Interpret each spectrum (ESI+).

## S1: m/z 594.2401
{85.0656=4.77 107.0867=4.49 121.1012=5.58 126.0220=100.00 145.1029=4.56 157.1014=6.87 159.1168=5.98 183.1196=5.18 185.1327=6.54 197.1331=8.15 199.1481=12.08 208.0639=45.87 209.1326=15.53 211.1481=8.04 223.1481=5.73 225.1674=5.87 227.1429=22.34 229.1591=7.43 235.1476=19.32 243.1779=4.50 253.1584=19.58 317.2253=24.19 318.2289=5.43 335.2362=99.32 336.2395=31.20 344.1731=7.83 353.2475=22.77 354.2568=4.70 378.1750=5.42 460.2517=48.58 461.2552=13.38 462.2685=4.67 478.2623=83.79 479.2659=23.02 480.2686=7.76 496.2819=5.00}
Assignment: C26H44NO10S2+; most likely C26H43NO10S2 as [M+H]+. No structure assigned. Class: Steroids and steroid derivatives. (p = 0.81). Retention 3.9 min.
Assigned peaks: 85.0656: C5H9O+; 107.0867: C8H11+; 121.1012: C9H13+; 126.0220: C2H8NO3S+; 157.1014: C12H13+; 159.1168: C12H15+; 183.1196: C11H19S+; 185.1327: C14H17+; 197.1331: C15H17+; 199.1481: C15H19+; 208.0639: C7H14NO4S+; 209.1326: C16H17+; 211.1481: C16H19+; 223.1481: C17H19+; 225.1674: C14H25S+; 227.1429: C16H19O+; 229.1591: C16H21O+; 235.1476: C18H19+; 243.1779: C14H27OS+; 253.1584: C18H21O+; 317.2253: C24H29+; 335.2362: C24H31O+; 353.2475: C24H33O2+; 460.2517: C22H38NO9+
Chance of each structure for C26H43NO10S2 [M+H]+: CC(CCC(=O)NCCS(=O)(=O)O)C1CCC2C3C(OS(=O)(=O)O)CC4CC(=O)CCC4(C)C3CC(O)C12C (in silico), p=10%; CC(CCC(=O)NCCS(=O)(=O)O)C1CCC2C3C(=O)CC4CC(OS(=O)(=O)O)CCC4(C)C3CC(O)C12C (in silico), p=4%; CC(CCC(=O)NCCS(=O)(=O)O)C1CCC2C3C(O)CC4CC(=O)CCC4(C)C3CC(OS(=O)(=O)O)C12C (in silico), p=3%; something else, p=83%

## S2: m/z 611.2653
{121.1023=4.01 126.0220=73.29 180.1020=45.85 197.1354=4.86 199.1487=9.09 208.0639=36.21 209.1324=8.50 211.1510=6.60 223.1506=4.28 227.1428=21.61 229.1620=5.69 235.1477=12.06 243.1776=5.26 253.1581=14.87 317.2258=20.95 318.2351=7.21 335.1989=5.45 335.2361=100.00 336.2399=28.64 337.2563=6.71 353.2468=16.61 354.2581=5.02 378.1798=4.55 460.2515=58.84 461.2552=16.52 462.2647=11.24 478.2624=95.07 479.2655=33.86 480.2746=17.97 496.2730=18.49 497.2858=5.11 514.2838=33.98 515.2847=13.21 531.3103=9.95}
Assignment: C26H47N2O10S2+; most likely C26H43NO10S2 as [M+NH4]+. No structure assigned. Class: Steroids and steroid derivatives. (p = 0.83). Retention 3.9 min.
Assigned peaks: 121.1023: C9H13+; 126.0220: C2H8NO3S+; 180.1020: C10H14NO2+; 197.1354: C12H21S+; 199.1487: C15H19+; 208.0639: C7H14NO4S+; 211.1510: C13H23S+; 223.1506: C14H23S+; 227.1428: C16H19O+; 229.1620: C13H25OS+; 243.1776: C14H27OS+; 378.1798: C17H32NO4S2+; 460.2515: C22H38NO9+; 496.2730: C23H46NO6S2+; 514.2838: C26H44NO7S+; 531.3103: C26H47N2O7S+

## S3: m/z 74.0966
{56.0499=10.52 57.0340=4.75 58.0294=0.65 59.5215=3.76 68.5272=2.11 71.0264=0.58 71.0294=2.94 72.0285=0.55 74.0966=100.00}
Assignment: Ion formula probably C4H12N+. A better scan would help confirm this. Retention 3.9 min.

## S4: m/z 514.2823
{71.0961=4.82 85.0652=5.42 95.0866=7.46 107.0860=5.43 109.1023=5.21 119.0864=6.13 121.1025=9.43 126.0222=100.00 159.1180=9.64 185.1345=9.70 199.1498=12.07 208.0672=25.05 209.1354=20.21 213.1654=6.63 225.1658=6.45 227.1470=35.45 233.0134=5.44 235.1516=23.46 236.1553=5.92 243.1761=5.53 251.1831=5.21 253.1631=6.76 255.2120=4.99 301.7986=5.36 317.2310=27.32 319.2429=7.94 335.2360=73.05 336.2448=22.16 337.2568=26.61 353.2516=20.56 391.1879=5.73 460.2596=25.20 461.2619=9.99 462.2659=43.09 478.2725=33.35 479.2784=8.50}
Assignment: C26H44NO7S+; most likely C26H43NO7S as [M+H]+. No structure assigned. Class: Steroids and steroid derivatives. (p = 0.88). Retention 3.9 min.
Assigned peaks: 85.0652: C5H9O+; 95.0866: C7H11+; 107.0860: C8H11+; 109.1023: C8H13+; 119.0864: C9H11+; 121.1025: C9H13+; 126.0222: C2H8NO3S+; 159.1180: C12H15+; 199.1498: C15H19+; 209.1354: C13H21S+; 213.1654: C16H21+; 225.1658: C14H25S+; 227.1470: C13H23OS+; 235.1516: C15H23S+; 251.1831: C16H27S+; 255.2120: C19H27+; 319.2429: C24H31+; 335.2360: C24H31O+; 336.2448: C24H32O+•
Chance of each structure for C26H43NO7S [M+H]+: 7-oxo-taurodeoxycholate, CC(CCC(=O)NCCS(=O)(=O)O)C1CCC2C3C(=O)CC4CC(O)CCC4(C)C3CC(O)C12C, p=54%; something else, p=46%

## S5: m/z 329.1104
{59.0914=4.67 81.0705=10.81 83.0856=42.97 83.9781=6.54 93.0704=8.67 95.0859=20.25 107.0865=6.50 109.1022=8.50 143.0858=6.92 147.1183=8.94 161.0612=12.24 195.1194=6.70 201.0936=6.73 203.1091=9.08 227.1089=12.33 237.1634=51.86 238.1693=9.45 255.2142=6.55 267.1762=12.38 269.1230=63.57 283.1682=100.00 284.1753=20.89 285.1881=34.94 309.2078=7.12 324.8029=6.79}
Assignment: Ion formula probably C17H17N2O5+. This spectrum alone may not be enough to confirm it. Much of the strong signal is not assigned to this ion. Retention 4.0 min.

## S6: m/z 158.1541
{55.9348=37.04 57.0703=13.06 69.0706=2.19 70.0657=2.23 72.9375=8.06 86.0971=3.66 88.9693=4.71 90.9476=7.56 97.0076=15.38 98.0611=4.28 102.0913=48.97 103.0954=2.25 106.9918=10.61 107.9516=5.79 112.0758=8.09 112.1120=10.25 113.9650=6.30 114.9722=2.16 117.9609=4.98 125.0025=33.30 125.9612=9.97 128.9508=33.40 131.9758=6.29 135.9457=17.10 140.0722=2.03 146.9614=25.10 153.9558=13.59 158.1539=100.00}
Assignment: C9H20NO+; most likely C9H19NO as [M+H]+. No structure assigned. Much of the strong signal is not assigned to this ion. Retention 4.1 min.

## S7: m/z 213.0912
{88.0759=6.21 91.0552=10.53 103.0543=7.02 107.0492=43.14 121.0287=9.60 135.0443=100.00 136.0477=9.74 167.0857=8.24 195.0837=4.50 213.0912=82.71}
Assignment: Tentatively Pinosylvin, Oc1cc(O)cc(C=Cc2ccccc2)c1 (C14H12O2, [M+H]+). Class: Stilbenes. (p = 0.62). Retention 4.2 min.
Assigned peaks: 91.0552: C7H7+; 103.0543: C8H7+; 107.0492: C7H7O+; 121.0287: C7H5O2+; 135.0443: C8H7O2+; 167.0857: C13H11+; 213.0912: C14H13O2+ (precursor)
Chance of each structure for C14H12O2 [M+H]+: Pinosylvin, Oc1cc(O)cc(C=Cc2ccccc2)c1, p=62%; 2-phenyl-2,3-dihydro-1-benzofuran-4-ol, Oc1cccc2c1CC(c1ccccc1)O2, p=4%; something else, p=34%

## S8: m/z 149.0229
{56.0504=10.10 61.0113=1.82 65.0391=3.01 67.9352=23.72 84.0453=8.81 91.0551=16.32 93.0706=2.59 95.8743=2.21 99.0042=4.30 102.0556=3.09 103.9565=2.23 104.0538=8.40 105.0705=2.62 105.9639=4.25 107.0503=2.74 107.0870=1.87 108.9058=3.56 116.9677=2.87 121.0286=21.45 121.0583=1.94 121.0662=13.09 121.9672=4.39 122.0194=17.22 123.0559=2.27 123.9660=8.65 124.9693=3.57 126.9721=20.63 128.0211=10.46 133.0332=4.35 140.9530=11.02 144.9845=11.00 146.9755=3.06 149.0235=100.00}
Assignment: Ion formula probably C8H5O3+. Retention 4.4 min.

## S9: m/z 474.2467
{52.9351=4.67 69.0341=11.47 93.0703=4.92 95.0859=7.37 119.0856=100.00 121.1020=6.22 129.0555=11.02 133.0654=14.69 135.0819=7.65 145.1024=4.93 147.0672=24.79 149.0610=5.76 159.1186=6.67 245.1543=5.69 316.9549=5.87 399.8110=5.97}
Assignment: Fragments with one fitting formula: 129.0555 C6H9O3+, 121.1020 C9H13+, 119.0856 C9H11+, 95.0859 C7H11+, 69.0341 C4H5O+. Tentative formulas, best first: C19H41NO10P+, score 0.33. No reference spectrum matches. Retention 4.5 min.

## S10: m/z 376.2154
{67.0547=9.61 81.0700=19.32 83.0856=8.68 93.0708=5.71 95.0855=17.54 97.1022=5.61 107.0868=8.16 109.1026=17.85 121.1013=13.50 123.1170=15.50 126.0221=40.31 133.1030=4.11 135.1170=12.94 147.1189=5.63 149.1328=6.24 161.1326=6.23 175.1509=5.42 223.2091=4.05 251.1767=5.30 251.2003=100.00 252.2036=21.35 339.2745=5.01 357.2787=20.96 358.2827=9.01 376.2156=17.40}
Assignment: Tentatively the lipid FA 16:2;O amide of taurine (C18H33NO5S, [M+H]+). (p = 0.62). Retention 4.5 min.
Assigned peaks: 67.0547: C5H7+; 81.0700: C6H9+; 83.0856: C6H11+; 93.0708: C7H9+; 95.0855: C7H11+; 97.1022: C7H13+; 107.0868: C8H11+; 121.1013: C9H13+; 123.1170: C9H15+; 126.0221: C2H8NO3S+; 135.1170: C10H15+; 149.1328: C11H17+; 161.1326: C12H17+; 175.1509: C10H23S+; 251.2003: C16H27O2+; 376.2156: C18H34NO5S+ (precursor)

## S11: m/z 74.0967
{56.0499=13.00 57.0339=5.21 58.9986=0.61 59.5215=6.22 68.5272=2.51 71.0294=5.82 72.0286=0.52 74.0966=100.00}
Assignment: Ion formula probably C4H12N+. A better scan would help confirm this. Retention 4.6 min.

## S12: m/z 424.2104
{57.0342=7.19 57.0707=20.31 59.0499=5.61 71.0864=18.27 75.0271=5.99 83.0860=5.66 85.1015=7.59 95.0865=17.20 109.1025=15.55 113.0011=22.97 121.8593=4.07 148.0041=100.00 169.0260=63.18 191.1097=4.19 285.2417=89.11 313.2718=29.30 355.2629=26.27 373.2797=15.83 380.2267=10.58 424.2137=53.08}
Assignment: Ion formula probably C20H35NNaO5S+. A better scan would help confirm this. (p = 0.71). Retention 4.8 min.
Assigned peaks: 57.0342: C3H5O+; 57.0707: C4H9+; 59.0499: C3H7O+; 71.0864: C5H11+; 75.0271: C3H7S+; 83.0860: C6H11+; 85.1015: C6H13+; 95.0865: C7H11+; 109.1025: C8H13+; 191.1097: C9H19O2S+; 285.2417: C17H33O3+; 424.2137: C20H35NNaO5S+ (precursor)

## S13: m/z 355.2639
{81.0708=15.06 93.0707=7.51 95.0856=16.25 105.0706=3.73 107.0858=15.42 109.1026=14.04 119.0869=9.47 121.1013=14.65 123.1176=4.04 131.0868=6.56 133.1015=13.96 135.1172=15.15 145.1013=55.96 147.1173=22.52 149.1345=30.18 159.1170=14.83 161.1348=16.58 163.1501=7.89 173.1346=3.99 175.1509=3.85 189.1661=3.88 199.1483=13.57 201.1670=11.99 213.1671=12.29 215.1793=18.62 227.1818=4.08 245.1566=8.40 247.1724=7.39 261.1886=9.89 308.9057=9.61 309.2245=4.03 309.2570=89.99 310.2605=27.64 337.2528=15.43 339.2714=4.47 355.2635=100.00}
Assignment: Likely 12-Ketolithocholic acid, CC(CCC(=O)O)C1CCC2C3CCC4CC(O)CCC4(C)C3CC(=O)C12C (C24H38O4, [M+H-2H2O]+). Class: Steroids and steroid derivatives. (p = 0.70). Retention 4.8 min.
Assigned peaks: 81.0708: C6H9+; 93.0707: C7H9+; 95.0856: C7H11+; 105.0706: C8H9+; 107.0858: C8H11+; 121.1013: C9H13+; 123.1176: C9H15+; 131.0868: C10H11+; 133.1015: C10H13+; 135.1172: C10H15+; 145.1013: C11H13+; 147.1173: C11H15+; 159.1170: C12H15+; 199.1483: C15H19+; 215.1793: C16H23+; 309.2570: C23H33+; 337.2528: C24H33O+; 355.2635: C24H35O2+ (precursor)
Chance of each structure for C24H38O4 [M+H-2H2O]+: 12-Ketolithocholic acid, CC(CCC(=O)O)C1CCC2C3CCC4CC(O)CCC4(C)C3CC(=O)C12C, p=70%; something else, p=30%

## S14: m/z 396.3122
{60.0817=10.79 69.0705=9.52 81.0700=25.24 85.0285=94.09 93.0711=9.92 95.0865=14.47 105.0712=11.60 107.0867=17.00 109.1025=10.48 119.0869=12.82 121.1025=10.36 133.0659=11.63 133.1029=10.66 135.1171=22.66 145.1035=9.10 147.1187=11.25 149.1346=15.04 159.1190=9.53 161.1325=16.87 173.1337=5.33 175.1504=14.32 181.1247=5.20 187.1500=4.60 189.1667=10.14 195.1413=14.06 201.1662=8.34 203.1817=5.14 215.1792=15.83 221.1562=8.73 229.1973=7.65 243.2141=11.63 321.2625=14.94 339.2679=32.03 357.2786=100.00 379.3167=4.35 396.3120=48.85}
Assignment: Ion formula C23H42NO4+; adduct and structure open. Retention 5.0 min.

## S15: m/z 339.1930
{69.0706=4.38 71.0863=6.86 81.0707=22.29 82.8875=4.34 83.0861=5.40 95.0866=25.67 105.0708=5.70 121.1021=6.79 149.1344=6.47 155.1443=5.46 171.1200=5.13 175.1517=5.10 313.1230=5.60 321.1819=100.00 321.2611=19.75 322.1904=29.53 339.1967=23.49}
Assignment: Tentatively CC(C)(O)c1ccc2c(c1)CCC1C(C)(C(=O)O)CCCC21C (C20H28O3, [M+Na]+). (p = 0.51). Retention 5.1 min.
Assigned peaks: 69.0706: C5H9+; 71.0863: C5H11+; 81.0707: C6H9+; 83.0861: C6H11+; 95.0866: C7H11+; 105.0708: C8H9+; 121.1021: C9H13+; 155.1443: C10H19O+; 321.1819: C20H26NaO2+; 322.1904: C20H27NaO2+•; 339.1967: C20H28NaO3+ (precursor)
Chance of each structure for C20H28O3 [M+Na]+: CC(C)(O)c1ccc2c(c1)CCC1C(C)(C(=O)O)CCCC21C, p=51%; CC(C)c1ccc2c(c1)C(O)CC1C(C)(C(=O)O)CCCC21C, p=10%; CC(C)c1ccc2c(c1)CCC1C(C)(C(=O)O)CC(O)CC21C, p=3%; something else, p=36%

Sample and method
Source: Mus musculus
Instrument: Q-Exactive
Preparation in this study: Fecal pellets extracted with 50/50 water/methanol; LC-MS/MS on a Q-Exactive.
Sample: extract: 50/50 water/methanol; setting: In chamber; dose: 8 weeks; time: collection 2; genotype: LDLR knockout; medium: high-fat diet; latitude and longitude as deposited: 32.84 N, 117.26 W; treatment: intermittent hypoxia (IHH); cage: 1; material: feces
Title: Mouse Fecal Metabolites
